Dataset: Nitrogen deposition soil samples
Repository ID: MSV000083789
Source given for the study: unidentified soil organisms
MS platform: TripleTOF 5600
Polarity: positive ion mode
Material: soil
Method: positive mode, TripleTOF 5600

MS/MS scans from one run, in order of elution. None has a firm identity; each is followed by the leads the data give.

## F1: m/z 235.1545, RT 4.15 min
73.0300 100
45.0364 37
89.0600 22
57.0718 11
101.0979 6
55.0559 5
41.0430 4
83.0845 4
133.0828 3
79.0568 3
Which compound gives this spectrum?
Composition C11H23O5+; not identified further. Another ion of the same compound would help confirm this. Some main peaks are unassigned, so the spectrum may be mixed.

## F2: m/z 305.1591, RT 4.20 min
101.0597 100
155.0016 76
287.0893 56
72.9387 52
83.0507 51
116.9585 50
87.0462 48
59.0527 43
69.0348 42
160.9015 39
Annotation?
Small ions: 69.0348 C4H5O+. No confident formula. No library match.

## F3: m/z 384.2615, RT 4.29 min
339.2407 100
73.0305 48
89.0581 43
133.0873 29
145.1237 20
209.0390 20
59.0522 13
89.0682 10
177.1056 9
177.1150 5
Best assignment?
Best ion formula, uncertain: C17H38NO8+. A better scan would help confirm this.
Peaks: 133.0873: C6H13O3+; 145.1237: C8H17O2+; 339.2407: C16H35O7+ (CH3NO lost)
Structure candidates for C17H34O8 [M+NH4]+, most likely first: CC(C)(C)OC(=O)CCOCCOCCOCCOCCOCCO 0.29; not listed 0.71
